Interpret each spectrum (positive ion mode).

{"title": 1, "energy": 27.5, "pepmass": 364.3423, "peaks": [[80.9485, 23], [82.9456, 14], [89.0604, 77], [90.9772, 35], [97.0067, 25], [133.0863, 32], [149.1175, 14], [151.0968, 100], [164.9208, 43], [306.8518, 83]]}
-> Tentatively 2-[2-(2-tetradecoxyethoxy)ethoxy]ethanol, CCCCCCCCCCCCCCOCCOCCOCCO or a related isomer (C20H42O4, [M+NH4]+). Elutes at 154 s.

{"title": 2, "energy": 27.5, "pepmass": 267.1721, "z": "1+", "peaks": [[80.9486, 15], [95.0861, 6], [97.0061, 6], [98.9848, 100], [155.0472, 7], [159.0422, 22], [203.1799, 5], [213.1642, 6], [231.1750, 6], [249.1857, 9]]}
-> [M+H]+ of C12H27O4P; probably Tributyl phosphate, CCCCOP(=O)(OCCCC)OCCCC or a near isomer. Likely class: Organic phosphoric acids and derivatives. The spectrum may be mixed. Elutes at 170 s.
Possible structures for C12H27O4P [M+H]+ (probability): Tributyl phosphate, CCCCOP(=O)(OCCCC)OCCCC, p=0.38; Triisobutyl phosphate, CC(C)COP(=O)(OCC(C)C)OCC(C)C, p=0.04; none of these, p=0.58
Fragment ions: 95.0861 = C7H11+; 97.0061 = CH6O3P+; 98.9848 = H4O4P+; 155.0472 = C4H12O4P+

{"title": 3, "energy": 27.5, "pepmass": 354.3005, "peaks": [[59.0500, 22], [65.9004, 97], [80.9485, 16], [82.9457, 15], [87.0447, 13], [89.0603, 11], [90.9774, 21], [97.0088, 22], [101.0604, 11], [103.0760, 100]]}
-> Best ion formula, uncertain: C21H40NO3+. Some main peaks are unassigned, so the spectrum may be mixed. Elutes at 156 s.

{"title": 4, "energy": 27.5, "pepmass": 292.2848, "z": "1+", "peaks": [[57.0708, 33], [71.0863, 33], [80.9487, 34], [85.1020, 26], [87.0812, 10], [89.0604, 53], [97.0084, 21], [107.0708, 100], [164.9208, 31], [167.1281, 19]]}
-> Likely formula C16H34O3 ([M+NH4]+, ion C16H38NO3+). Likely class: Organooxygen compounds. Elutes at 160 s.
Possible structures for C16H34O3 [M+NH4]+ (probability): 2-(2-dodecoxyethoxy)ethanol, CCCCCCCCCCCCOCCOCCO, p=0.48; none of these, p=0.52
Fragment ions: 57.0708 = C4H9+; 71.0863 = C5H11+; 85.1020 = C6H13+; 87.0812 = C5H11O+; 107.0708 = C4H11O3+

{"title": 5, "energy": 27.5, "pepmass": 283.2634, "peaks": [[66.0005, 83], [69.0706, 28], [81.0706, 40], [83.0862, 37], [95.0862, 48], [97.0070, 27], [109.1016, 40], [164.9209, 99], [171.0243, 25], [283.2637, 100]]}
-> Likely formula C18H34O2 ([M+H]+, ion C18H35O2+). Elutes at 163 s.
Fragment ions: 69.0706 = C5H9+; 81.0706 = C6H9+; 83.0862 = C6H11+; 95.0862 = C7H11+; 109.1016 = C8H13+; 283.2637 = precursor

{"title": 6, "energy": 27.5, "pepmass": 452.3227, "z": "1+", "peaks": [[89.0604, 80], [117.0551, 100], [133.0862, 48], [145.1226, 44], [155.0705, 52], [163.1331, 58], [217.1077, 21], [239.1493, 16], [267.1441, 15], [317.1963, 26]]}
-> [M+NH4]+ of C22H42O8; probably Bis[2-(2-butoxyethoxy)ethyl] hexandioate, CCCCOCCOCCOC(=O)CCCCC(=O)OCCOCCOCCCC or a near isomer. Elutes at 163 s.
Possible structures for C22H42O8 [M+NH4]+ (probability): Bis[2-(2-butoxyethoxy)ethyl] hexandioate, CCCCOCCOCCOC(=O)CCCCC(=O)OCCOCCOCCCC, p=0.43; bis[2-(2-butoxyethoxy)ethyl] 2-propylpropanedioate, CCCCOCCOCCOC(=O)C(CCC)C(=O)OCCOCCOCCCC, p=0.04; none of these, p=0.53
Fragment ions: 89.0604 = C4H9O2+; 117.0551 = C5H9O3+; 133.0862 = C6H13O3+; 145.1226 = C8H17O2+; 155.0705 = C8H11O3+; 163.1331 = C8H19O3+; 217.1077 = C10H17O5+; 239.1493 = C10H23O6+; 267.1441 = C11H23O7+

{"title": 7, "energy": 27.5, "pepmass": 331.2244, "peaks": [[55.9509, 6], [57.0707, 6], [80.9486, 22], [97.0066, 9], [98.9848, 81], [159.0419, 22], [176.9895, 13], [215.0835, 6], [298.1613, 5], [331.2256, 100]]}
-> Likely formula C19H32O3 ([M+Na]+, ion C19H32NaO3+). Another ion of the same compound would help confirm this. Elutes at 159 s.
Fragment ions: 57.0707 = C4H9+; 159.0419 = C8H8NaO2+; 331.2256 = precursor

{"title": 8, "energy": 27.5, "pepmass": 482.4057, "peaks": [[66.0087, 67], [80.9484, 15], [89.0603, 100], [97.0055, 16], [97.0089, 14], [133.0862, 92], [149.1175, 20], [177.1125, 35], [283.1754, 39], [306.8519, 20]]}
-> Likely formula C25H52O7 ([M+NH4]+, ion C25H56NO7+). Likely class: Organooxygen compounds. Elutes at 161 s.
Possible structures for C25H52O7 [M+NH4]+ (probability): CCCCCCCCCCCCCOCCOCCOCCOCCOCCOCCO, p=0.27; CCCCCCCCCCCC(C)OCCOCCOCCOCCOCCOCCO (in silico), p=0.08; none of these, p=0.65
Fragment ions: 149.1175 = C7H17O3+; 283.1754 = C12H27O7+

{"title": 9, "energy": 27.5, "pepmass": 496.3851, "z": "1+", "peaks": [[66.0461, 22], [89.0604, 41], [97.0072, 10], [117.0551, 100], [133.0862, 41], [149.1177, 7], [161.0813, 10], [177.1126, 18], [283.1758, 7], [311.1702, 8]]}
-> Tentatively CCCCCCCCCCCCOCCOCCOCCOCCOCCOCC(=O)OC or a related isomer (C25H50O8, [M+NH4]+). Likely class: Carboxylic acids and derivatives. Elutes at 157 s.
Possible structures for C25H50O8 [M+NH4]+ (probability): CCCCCCCCCCCCOCCOCCOCCOCCOCCOCC(=O)OC, p=0.50; none of these, p=0.50
Fragment ions: 89.0604 = C4H9O2+; 117.0551 = C5H9O3+; 133.0862 = C6H13O3+; 149.1177 = C7H17O3+; 161.0813 = C7H13O4+; 177.1126 = C8H17O4+; 283.1758 = C12H27O7+; 311.1702 = C13H27O8+

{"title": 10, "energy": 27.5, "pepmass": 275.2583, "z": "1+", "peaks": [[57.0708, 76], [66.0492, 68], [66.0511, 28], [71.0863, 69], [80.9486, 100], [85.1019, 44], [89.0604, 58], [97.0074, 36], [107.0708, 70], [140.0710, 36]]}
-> The ion is C16H35O3+. Elutes at 156 s.

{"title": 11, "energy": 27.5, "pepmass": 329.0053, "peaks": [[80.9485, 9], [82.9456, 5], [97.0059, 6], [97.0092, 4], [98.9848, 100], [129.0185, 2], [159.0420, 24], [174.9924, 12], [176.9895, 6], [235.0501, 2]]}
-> Best ion formula, uncertain: C9H19Cl3O4P+. The selected precursor is its M+2 isotope peak. Elutes at 168 s.

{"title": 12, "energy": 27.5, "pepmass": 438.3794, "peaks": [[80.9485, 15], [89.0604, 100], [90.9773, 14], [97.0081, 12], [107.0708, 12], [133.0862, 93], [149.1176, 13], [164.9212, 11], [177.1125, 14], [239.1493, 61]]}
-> Likely formula C23H48O6 ([M+NH4]+, ion C23H52NO6+). Likely class: Organooxygen compounds. Elutes at 170 s.
Possible structures for C23H48O6 [M+NH4]+ (probability): 2-[2-[2-[2-(2-tridecoxyethoxy)ethoxy]ethoxy]ethoxy]ethanol, CCCCCCCCCCCCCOCCOCCOCCOCCOCCO, p=0.13; CCCCCCCCCCCC(C)OCCOCCOCCOCCOCCO (in silico), p=0.08; CCCCCCCC(CCCCC)OCCOCCOCCOCCOCCO, p=0.03; none of these, p=0.76
Fragment ions: 107.0708 = C4H11O3+; 149.1176 = C7H17O3+; 239.1493 = C10H23O6+

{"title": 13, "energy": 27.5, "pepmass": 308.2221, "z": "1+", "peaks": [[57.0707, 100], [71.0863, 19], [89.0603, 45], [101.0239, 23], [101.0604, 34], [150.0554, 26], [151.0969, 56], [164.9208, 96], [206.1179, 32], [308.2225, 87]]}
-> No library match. No formula scored well. Fragments with one fitting formula: 101.0604 C5H9O2+, 101.0239 C4H5O3+, 89.0603 C4H9O2+, 71.0863 C5H11+, 57.0707 C4H9+. Possible markers: 89.0603 (polyethylene glycol unit). The spectrum may be mixed. Elutes at 154 s.

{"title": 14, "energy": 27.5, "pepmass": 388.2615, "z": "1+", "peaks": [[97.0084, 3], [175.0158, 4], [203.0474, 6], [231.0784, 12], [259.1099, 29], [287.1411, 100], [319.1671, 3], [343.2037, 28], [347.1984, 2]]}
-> Likely formula C20H35O4P ([M+NH4]+, ion C20H39NO4P+). Elutes at 155 s.
Fragment ions: 203.0474 = C8H12O4P+; 231.0784 = C10H16O4P+; 259.1099 = C12H20O4P+; 287.1411 = C14H24O4P+; 343.2037 = C18H32O4P+

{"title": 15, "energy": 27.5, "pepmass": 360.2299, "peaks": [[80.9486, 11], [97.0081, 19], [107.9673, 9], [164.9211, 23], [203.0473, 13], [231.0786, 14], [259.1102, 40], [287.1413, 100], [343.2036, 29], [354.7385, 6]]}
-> Likely formula C18H31O4P ([M+NH4]+, ion C18H35NO4P+). Elutes at 158 s.
Possible structures for C18H31O4P [M+NH4]+ (probability): 2,6-ditert-butyl-4-diethoxyphosphorylphenol, CCOP(=O)(OCC)c1cc(C(C)(C)C)c(O)c(C(C)(C)C)c1, p=0.23; (2,4-ditert-butylphenyl) diethyl phosphate, CCOP(=O)(OCC)Oc1ccc(C(C)(C)C)cc1C(C)(C)C, p=0.17; CCOP(=O)(OCC)Oc1cc(C(C)(C)C)cc(C(C)(C)C)c1 (in silico), p=0.04; CCOP(OCC)Oc1cc(C(C)(C)C)c(O)c(C(C)(C)C)c1 (in silico), p=0.03; none of these, p=0.53
Fragment ions: 203.0473 = C8H12O4P+; 231.0786 = C10H16O4P+; 259.1102 = C12H20O4P+; 287.1413 = C14H24O4P+; 343.2036 = C18H32O4P+

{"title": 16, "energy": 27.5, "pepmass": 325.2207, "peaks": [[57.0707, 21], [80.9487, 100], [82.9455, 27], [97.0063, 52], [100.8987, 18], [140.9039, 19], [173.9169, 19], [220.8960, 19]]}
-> The ion is C18H30NO4+. The selected precursor is its M+1 isotope peak. Elutes at 172 s.

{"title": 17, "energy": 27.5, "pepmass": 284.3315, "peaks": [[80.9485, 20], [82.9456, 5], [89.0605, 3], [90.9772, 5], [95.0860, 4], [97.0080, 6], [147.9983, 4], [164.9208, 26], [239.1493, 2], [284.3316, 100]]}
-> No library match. No formula scored well. The spectrum may be mixed. Elutes at 164 s.

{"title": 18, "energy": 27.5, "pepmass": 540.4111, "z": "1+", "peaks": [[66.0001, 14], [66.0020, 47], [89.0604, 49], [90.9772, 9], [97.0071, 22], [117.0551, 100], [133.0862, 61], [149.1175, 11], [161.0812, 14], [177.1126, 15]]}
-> Tentatively CCCCCCCCCCCCOCCOCCOCCOCCOCCOCCOCC(=O)OC or a related isomer (C27H54O9, [M+NH4]+). Likely class: Carboxylic acids and derivatives. Elutes at 153 s.
Possible structures for C27H54O9 [M+NH4]+ (probability): CCCCCCCCCCCCOCCOCCOCCOCCOCCOCCOCC(=O)OC, p=0.70; none of these, p=0.30
Fragment ions: 89.0604 = C4H9O2+; 117.0551 = C5H9O3+; 133.0862 = C6H13O3+; 149.1175 = C7H17O3+; 161.0812 = C7H13O4+; 177.1126 = C8H17O4+

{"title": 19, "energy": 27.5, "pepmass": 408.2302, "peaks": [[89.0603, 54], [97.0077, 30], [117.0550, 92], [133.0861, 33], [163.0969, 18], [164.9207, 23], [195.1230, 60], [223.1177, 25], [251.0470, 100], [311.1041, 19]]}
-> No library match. No formula scored well. Fragments with one fitting formula: 117.0550 C5H9O3+, 89.0603 C4H9O2+. Possible markers: 89.0603 (polyethylene glycol unit). The spectrum may be mixed. Elutes at 176 s.

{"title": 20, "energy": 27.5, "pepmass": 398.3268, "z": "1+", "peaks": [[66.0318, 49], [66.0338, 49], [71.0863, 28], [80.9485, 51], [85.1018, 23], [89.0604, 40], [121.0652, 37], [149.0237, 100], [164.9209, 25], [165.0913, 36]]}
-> Best ion formula, uncertain: C23H44NO4+. Elutes at 154 s.

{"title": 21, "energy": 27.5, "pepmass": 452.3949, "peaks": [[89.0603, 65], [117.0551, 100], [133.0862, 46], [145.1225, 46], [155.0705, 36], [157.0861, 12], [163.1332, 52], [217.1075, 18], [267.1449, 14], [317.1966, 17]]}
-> Likely formula C24H50O6 ([M+NH4]+, ion C24H54NO6+). This scan alone may not settle the call. The spectrum may be mixed. Elutes at 164 s.
Possible structures for C24H50O6 [M+NH4]+ (probability): CCCCCCCCCCCCCCOCCOCCOCCOCCOCCO, p=0.21; CCCCCCCCCCOCCOCCOCCOCCOCCOCCCC, p=0.06; none of these, p=0.73
Fragment ions: 117.0551 = C5H9O3+; 145.1225 = C8H17O2+; 155.0705 = C8H11O3+; 157.0861 = C8H13O3+; 163.1332 = C8H19O3+

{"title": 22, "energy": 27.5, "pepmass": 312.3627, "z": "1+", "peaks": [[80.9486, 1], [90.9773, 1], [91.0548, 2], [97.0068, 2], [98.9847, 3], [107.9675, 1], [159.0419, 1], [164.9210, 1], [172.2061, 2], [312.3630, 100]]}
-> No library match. No formula scored well. Fragments with one fitting formula: 172.2061 C11H26N+, 91.0548 C7H7+. Possible markers: 91.0548 (benzyl or tropylium). Elutes at 173 s.

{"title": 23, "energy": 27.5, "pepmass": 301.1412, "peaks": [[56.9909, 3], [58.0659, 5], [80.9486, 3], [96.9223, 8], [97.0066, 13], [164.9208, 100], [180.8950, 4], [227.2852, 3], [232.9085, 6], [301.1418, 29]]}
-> The ion is C16H22NaO4+. Another ion of the same compound would help confirm this. Some main peaks are unassigned, so the spectrum may be mixed. Elutes at 169 s.

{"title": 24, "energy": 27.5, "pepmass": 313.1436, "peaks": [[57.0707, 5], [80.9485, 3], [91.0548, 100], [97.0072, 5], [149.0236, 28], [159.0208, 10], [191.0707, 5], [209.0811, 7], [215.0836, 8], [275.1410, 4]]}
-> [M+H]+ of C19H20O4; probably Benzyl butyl phthalate, CCCCOC(=O)c1ccccc1C(=O)OCc1ccccc1 or a near isomer. Likely class: Benzene and substituted derivatives. Elutes at 176 s.
Possible structures for C19H20O4 [M+H]+ (probability): Benzyl butyl phthalate, CCCCOC(=O)c1ccccc1C(=O)OCc1ccccc1, p=0.83; none of these, p=0.17
Fragment ions: 57.0707 = C4H9+; 91.0548 = C7H7+; 149.0236 = C8H5O3+; 191.0707 = C11H11O3+; 209.0811 = C11H13O4+

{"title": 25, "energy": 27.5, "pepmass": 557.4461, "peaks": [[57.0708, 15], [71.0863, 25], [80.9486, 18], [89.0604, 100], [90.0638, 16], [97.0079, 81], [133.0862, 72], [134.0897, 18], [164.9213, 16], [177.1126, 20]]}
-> The ion is C28H62NO9+. The selected precursor is its M+1 isotope peak. Elutes at 172 s.

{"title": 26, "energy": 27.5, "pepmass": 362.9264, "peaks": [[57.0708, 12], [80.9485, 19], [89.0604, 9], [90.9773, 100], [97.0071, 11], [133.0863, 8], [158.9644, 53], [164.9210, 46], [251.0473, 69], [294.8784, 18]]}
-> Likely inorganic or metal-containing ion. The spectrum may be mixed. Elutes at 170 s.

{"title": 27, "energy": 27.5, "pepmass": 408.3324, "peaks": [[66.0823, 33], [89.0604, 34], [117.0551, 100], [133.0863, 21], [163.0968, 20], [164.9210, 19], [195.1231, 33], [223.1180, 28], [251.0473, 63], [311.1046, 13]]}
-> Likely formula C21H42O6 ([M+NH4]+, ion C21H46NO6+). Likely class: Carboxylic acids and derivatives. The spectrum may be mixed. Elutes at 168 s.
Possible structures for C21H42O6 [M+NH4]+ (probability): methyl 2-[2-[2-(2-dodecoxyethoxy)ethoxy]ethoxy]acetate, CCCCCCCCCCCCOCCOCCOCCOCC(=O)OC, p=0.43; none of these, p=0.57
Fragment ions: 117.0551 = C5H9O3+; 163.0968 = C7H15O4+; 195.1231 = C8H19O5+; 223.1180 = C9H19O6+

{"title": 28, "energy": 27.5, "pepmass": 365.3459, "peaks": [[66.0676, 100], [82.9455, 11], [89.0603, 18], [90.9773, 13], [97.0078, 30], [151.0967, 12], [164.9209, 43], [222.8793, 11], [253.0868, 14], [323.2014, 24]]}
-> Best ion formula, uncertain: C20H46NO4+. The selected precursor is its M+1 isotope peak. Elutes at 156 s.

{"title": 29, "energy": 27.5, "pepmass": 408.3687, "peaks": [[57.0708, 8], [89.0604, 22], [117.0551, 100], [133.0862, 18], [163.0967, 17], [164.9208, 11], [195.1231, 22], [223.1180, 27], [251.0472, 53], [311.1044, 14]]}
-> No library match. No formula scored well. Fragments with one fitting formula: 117.0551 C5H9O3+, 89.0604 C4H9O2+, 57.0708 C4H9+. Possible markers: 89.0604 (polyethylene glycol unit). The spectrum may be mixed. Elutes at 171 s.

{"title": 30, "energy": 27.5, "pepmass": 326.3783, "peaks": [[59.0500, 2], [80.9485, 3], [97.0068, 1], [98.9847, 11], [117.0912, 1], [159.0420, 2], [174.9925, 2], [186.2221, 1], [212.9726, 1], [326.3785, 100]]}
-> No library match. No formula scored well. Fragments with one fitting formula: 59.0500 C3H7O+. Elutes at 176 s.

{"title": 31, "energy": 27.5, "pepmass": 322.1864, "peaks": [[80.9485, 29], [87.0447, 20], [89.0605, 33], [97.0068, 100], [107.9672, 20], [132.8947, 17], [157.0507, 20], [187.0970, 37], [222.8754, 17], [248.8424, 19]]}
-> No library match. No formula scored well. Fragments with one fitting formula: 89.0605 C4H9O2+, 87.0447 C4H7O2+. Possible markers: 89.0605 (polyethylene glycol unit). Elutes at 164 s.

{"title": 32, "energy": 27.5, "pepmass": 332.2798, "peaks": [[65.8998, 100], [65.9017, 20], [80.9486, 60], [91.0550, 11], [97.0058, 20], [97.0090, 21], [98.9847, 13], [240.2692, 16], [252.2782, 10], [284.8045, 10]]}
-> Best ion formula, uncertain: C18H38NO4+. This scan alone may not settle the call. Some main peaks are unassigned, so the spectrum may be mixed. The spectrum may be mixed. Elutes at 161 s.

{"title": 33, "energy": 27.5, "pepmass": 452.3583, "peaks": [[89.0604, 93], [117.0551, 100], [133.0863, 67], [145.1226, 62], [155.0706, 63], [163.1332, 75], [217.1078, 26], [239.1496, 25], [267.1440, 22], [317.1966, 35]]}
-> Tentatively CCCCCCCOCCOCCOCCOCCOCCOC(=O)CCCCC or a related isomer (C23H46O7, [M+NH4]+). The spectrum may be mixed. Elutes at 161 s.
Fragment ions: 89.0604 = C4H9O2+; 117.0551 = C5H9O3+; 133.0863 = C6H13O3+; 145.1226 = C8H17O2+; 155.0706 = C8H11O3+; 163.1332 = C8H19O3+; 217.1078 = C10H17O5+; 239.1496 = C10H23O6+; 267.1440 = C11H23O7+

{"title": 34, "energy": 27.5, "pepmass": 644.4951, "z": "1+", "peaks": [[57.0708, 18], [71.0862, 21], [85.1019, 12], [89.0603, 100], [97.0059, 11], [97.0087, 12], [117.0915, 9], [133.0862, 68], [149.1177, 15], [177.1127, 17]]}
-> Tentatively CCCCCCCCCCCCOCCOCCOCCOCCOCCOCCOCCOCCOCCOCCO or a related isomer (C32H66O11, [M+NH4]+). Likely class: Organooxygen compounds. Elutes at 162 s.
Possible structures for C32H66O11 [M+NH4]+ (probability): CCCCCCCCCCCCOCCOCCOCCOCCOCCOCCOCCOCCOCCOCCO, p=0.50; none of these, p=0.50
Fragment ions: 57.0708 = C4H9+; 71.0862 = C5H11+; 85.1019 = C6H13+; 89.0603 = C4H9O2+; 117.0915 = C6H13O2+; 133.0862 = C6H13O3+; 149.1177 = C7H17O3+; 177.1127 = C8H17O4+

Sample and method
Species: Homo sapiens
Instrument: Thermo Q Exactive Orbitrap
Strain: TERT-hWA
Time: day 12
Method: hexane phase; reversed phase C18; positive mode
Material: Adipocyte spheroids
Treatment: adipogenic differentiation cocktail
Extract: hexane phase
Data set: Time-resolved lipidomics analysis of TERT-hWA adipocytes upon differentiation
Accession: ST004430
